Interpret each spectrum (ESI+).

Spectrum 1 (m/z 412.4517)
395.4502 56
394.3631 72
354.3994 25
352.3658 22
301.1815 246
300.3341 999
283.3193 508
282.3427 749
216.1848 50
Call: Ion formula C27H58NO+; adduct and structure open. A better scan would help confirm this. Much of the strong signal is not assigned to this ion. Retention time: 67.1 min.

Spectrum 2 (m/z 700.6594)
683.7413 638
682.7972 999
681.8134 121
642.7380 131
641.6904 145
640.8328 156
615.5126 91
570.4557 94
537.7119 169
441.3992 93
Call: Ion formula probably C44H87NNaO3+. Another ion of the same compound would help confirm this. Retention time: 67.4 min.

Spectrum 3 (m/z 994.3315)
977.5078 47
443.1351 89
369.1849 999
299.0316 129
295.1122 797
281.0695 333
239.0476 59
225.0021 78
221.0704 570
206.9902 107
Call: Reads as siloxane background ion. A better scan would help confirm this. Estimated probability 0.93. Retention time: 68.2 min.

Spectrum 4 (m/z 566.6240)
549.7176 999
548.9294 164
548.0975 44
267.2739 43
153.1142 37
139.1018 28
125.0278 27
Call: Ion formula probably C38H80NO+. A better scan would help confirm this. Much of the strong signal is not assigned to this ion. Retention time: 67.4 min.

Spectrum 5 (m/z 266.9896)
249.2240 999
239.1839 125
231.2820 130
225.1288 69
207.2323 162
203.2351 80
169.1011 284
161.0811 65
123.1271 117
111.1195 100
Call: Reads as inorganic or metal-containing ion. A better scan would help confirm this. Estimated probability 0.78. Retention time: 67.0 min.

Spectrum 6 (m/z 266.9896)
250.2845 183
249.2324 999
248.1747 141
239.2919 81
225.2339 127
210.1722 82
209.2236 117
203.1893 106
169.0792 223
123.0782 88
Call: Reads as inorganic or metal-containing ion. A better scan would help confirm this. Estimated probability 0.78. Retention time: 68.0 min.

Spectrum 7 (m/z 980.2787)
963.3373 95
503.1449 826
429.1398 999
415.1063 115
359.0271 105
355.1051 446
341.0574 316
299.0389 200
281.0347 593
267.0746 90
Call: Reads as siloxane background ion. A better scan would help confirm this. Estimated probability 0.93. Retention time: 67.5 min.

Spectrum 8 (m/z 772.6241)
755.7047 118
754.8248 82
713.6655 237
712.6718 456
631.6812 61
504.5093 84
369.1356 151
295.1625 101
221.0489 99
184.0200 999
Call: Ion formula probably C44H87NO7P+. A better scan would help confirm this. Much of the strong signal is not assigned to this ion. Retention time: 66.4 min.

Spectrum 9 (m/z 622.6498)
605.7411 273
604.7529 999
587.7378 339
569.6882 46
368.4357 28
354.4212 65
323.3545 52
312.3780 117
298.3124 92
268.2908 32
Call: Ion formula probably C41H84NO2+. A better scan would help confirm this. Much of the strong signal is not assigned to this ion. Retention time: 66.4 min.

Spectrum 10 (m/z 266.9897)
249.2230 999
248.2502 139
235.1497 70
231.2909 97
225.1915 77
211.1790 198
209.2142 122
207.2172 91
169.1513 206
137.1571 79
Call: Reads as inorganic or metal-containing ion. A better scan would help confirm this. Estimated probability 0.78. Retention time: 65.9 min.

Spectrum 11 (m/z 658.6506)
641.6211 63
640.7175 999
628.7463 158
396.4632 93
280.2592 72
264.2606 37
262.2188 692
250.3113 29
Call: Ion formula C44H84NO2+; adduct and structure open. A better scan would help confirm this. Much of the strong signal is not assigned to this ion. Retention time: 66.2 min.

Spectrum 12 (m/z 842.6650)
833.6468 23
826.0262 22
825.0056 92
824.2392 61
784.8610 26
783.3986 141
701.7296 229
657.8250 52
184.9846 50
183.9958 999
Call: Ion C48H93NO8P+, likely [M+H]+ of C48H92NO8P; structure open. Class: Glycerophospholipids. Estimated probability 0.77. Retention time: 67.3 min.
Fragment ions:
  184.9846 = C3H6O7P+

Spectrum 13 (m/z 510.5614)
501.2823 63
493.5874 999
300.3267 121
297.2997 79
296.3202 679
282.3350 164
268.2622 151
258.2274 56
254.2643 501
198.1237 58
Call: Ion formula C34H72NO+; adduct and structure open. A better scan would help confirm this. Much of the strong signal is not assigned to this ion. Retention time: 66.4 min.

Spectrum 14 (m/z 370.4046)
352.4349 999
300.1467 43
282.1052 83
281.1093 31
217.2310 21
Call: Ion formula probably C24H52NO+. A better scan would help confirm this. Much of the strong signal is not assigned to this ion. Retention time: 68.2 min.

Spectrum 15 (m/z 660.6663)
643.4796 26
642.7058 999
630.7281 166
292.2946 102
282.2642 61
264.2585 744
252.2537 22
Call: Ion formula probably C44H86NO2+. Much of the strong signal is not assigned to this ion. Retention time: 67.2 min.

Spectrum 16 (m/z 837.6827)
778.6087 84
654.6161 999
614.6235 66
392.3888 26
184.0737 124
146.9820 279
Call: Likely the lipid SM 42:1;O2 (C47H95N2O6P, [M+Na]+). Estimated probability 0.81. Retention time: 67.9 min.
Fragment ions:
  778.6087 = C44H86NNaO6P+ (loss of C3H9N)
  654.6161 = C42H81NNaO2+ (loss of C5H14NO4P)
  146.9820 = C2H5NaO4P+

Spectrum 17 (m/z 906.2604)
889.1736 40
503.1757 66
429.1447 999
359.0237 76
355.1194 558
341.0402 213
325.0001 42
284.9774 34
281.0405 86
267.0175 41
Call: Reads as siloxane background ion. A better scan would help confirm this. Estimated probability 0.93. Retention time: 66.5 min.

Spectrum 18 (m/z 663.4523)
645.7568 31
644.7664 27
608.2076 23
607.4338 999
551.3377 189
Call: Ion formula C42H64O4P+; adduct and structure open. A better scan would help confirm this. Much of the strong signal is not assigned to this ion. Retention time: 67.9 min.

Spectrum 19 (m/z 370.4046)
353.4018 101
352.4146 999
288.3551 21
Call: Ion formula probably C24H52NO+. A better scan would help confirm this. Much of the strong signal is not assigned to this ion. Retention time: 67.0 min.

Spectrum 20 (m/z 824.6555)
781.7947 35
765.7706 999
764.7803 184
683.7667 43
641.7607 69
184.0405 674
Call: Ion formula probably C48H91NO7P+. A better scan would help confirm this. Much of the strong signal is not assigned to this ion. Retention time: 66.9 min.

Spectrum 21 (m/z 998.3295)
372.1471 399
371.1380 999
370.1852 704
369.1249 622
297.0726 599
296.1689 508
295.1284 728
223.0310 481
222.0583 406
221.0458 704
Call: Reads as siloxane background ion. A better scan would help confirm this. Estimated probability 0.93. Retention time: 68.3 min.

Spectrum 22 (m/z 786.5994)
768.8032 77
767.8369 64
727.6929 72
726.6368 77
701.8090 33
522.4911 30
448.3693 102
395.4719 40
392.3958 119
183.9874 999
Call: Ion formula probably C44H85NO8P+. A better scan would help confirm this. Retention time: 67.2 min.

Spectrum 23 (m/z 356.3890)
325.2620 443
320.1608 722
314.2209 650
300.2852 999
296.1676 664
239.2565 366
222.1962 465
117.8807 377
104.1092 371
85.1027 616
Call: Ion formula probably C23H50NO+. Much of the strong signal is not assigned to this ion. Retention time: 68.0 min.

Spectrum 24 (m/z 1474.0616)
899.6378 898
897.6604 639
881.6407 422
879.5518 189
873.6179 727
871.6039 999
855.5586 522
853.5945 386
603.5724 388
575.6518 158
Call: Ion formula probably C81H152NO17P2+. The selected precursor is its M+1 isotope peak. Retention time: 67.1 min.

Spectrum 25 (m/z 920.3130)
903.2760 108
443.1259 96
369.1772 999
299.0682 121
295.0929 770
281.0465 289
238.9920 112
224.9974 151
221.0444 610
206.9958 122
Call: Reads as siloxane background ion. A better scan would help confirm this. Estimated probability 0.93. Retention time: 67.4 min.

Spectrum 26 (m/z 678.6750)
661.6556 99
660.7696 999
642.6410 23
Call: Reads as inorganic or metal-containing ion. Estimated probability 0.65. Retention time: 67.2 min.

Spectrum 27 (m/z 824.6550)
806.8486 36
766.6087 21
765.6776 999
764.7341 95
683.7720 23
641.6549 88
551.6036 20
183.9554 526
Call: Ion formula probably C48H91NO7P+. A better scan would help confirm this. Retention time: 68.1 min.

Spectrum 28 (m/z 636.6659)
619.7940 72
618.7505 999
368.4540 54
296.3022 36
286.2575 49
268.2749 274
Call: Ion formula probably C42H86NO2+. Much of the strong signal is not assigned to this ion. Retention time: 67.1 min.

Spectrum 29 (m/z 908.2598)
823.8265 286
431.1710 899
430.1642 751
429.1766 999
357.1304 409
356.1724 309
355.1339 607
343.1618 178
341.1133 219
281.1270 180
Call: Reads as siloxane background ion. A better scan would help confirm this. Estimated probability 0.93. Retention time: 66.6 min.

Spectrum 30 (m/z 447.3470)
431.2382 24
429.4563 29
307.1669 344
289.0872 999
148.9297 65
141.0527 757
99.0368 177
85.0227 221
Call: Ion formula probably C28H47O4+. A better scan would help confirm this. Much of the strong signal is not assigned to this ion. Retention time: 67.9 min.

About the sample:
Source: Homo sapiens
MS platform: LTQ Orbitrap Velos
Study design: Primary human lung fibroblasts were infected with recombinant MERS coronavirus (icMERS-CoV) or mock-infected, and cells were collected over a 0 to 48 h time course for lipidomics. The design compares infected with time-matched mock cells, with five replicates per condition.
Treatment: mock infection (no virus)
Method: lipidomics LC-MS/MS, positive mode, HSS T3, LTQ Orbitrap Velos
Time: 24 h
Material: primary lung fibroblasts
Study: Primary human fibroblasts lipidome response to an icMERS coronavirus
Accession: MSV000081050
